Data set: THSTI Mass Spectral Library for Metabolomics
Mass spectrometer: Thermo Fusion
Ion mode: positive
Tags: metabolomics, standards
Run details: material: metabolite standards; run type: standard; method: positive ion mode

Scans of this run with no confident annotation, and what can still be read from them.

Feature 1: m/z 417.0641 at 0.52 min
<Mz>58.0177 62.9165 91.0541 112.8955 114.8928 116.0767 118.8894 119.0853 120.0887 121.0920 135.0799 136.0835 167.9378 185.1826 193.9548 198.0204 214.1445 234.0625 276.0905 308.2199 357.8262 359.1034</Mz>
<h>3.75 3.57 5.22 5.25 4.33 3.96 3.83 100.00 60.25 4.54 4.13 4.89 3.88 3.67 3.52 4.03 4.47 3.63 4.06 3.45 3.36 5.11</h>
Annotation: Fragments with one fitting formula: 119.0853 C9H11+, 91.0541 C7H7+. No confident formula. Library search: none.

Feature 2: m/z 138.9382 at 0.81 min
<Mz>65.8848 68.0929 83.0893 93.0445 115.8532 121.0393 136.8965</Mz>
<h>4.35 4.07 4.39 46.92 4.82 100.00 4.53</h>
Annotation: No confident formula. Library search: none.

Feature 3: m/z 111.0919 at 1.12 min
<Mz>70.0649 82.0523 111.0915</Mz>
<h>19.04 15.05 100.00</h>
<annotation>"C4H8N+" "" "C6H11N2+ (precursor)"</annotation>
Annotation: Ion formula C6H11N2+; adduct and structure open. This scan alone may not settle the call.

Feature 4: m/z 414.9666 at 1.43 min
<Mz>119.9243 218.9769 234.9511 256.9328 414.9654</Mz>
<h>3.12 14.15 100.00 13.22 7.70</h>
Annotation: Likely inorganic or metal-containing ion.

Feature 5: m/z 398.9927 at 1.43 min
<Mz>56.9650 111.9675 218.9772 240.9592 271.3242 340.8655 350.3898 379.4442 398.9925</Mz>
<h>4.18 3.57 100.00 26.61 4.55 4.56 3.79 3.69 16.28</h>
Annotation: Likely inorganic or metal-containing ion.

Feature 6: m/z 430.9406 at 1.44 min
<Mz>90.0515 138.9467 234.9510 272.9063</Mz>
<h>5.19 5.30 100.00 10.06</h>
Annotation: Likely inorganic or metal-containing ion.

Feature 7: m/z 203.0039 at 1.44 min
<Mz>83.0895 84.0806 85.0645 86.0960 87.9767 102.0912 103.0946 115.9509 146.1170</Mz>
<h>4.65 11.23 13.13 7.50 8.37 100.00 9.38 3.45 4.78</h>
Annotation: No confident formula. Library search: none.

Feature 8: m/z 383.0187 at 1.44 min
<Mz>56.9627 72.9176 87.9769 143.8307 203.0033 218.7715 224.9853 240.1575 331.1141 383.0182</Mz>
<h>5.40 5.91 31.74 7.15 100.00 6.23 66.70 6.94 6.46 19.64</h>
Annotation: Likely inorganic or metal-containing ion.

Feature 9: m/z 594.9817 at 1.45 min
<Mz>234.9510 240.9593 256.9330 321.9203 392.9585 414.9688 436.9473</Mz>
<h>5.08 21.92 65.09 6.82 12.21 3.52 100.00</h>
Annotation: Likely inorganic or metal-containing ion.

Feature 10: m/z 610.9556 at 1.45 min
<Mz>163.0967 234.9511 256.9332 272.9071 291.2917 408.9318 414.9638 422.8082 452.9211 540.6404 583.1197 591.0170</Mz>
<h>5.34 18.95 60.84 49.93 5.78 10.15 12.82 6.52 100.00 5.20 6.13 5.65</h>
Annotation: Likely inorganic or metal-containing ion.

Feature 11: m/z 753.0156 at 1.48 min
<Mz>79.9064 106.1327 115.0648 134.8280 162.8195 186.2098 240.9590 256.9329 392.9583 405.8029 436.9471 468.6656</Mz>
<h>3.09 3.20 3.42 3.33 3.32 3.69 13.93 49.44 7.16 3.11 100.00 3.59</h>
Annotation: Candidate ion formulas, none certain: C23H23NaO25P+, score 0.46. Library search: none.

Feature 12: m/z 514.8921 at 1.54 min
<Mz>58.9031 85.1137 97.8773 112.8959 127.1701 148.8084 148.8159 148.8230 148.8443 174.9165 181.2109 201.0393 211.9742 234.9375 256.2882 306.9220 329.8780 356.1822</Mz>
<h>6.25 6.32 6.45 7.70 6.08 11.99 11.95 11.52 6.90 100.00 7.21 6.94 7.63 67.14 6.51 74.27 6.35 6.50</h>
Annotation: Likely inorganic or metal-containing ion.

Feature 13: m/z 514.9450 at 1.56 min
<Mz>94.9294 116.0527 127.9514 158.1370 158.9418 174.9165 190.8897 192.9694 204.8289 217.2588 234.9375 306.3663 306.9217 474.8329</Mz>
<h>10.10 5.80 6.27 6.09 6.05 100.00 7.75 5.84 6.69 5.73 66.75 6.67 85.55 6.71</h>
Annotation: Likely inorganic or metal-containing ion.

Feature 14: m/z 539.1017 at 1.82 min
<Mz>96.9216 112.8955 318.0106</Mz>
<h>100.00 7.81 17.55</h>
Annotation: Likely inorganic or metal-containing ion.

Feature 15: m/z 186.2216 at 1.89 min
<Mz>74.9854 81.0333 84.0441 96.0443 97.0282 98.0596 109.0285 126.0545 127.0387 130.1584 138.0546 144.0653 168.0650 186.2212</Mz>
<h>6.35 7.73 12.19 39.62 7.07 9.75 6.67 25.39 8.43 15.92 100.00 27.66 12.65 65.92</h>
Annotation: Ion formula C12H28N+; adduct and structure open. Some main peaks are unassigned, so the spectrum may be mixed.

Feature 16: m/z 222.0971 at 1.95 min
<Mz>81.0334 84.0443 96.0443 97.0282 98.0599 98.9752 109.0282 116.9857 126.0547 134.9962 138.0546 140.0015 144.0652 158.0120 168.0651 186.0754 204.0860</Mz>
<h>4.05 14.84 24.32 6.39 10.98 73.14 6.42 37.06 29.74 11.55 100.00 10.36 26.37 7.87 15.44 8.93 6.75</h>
<annotation>"C5H5O+" "C4H6NO+" "C5H6NO+" "C5H5O2+" "C5H8NO+" "" "C6H5O2+" "" "C6H8NO2+" "" "C7H8NO2+" "" "C6H10NO3+" "" "C8H10NO3+" "C8H12NO4+" "C8H14NO5+"</annotation>
Annotation: Likely N-acetylglucosamine, CC(=O)NC1C(O)OC(CO)C(O)C1O or a close isomer (C8H15NO6, [M+H]+). Class: Organooxygen compounds.
Chance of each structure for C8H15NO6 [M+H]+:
0.36 N-acetylglucosamine, CC(=O)NC1C(O)OC(CO)C(O)C1O
0.12 N-Acetyl-D-Mannosamine, CC(=O)NC(C=O)C(O)C(O)C(O)CO
0.52 not listed
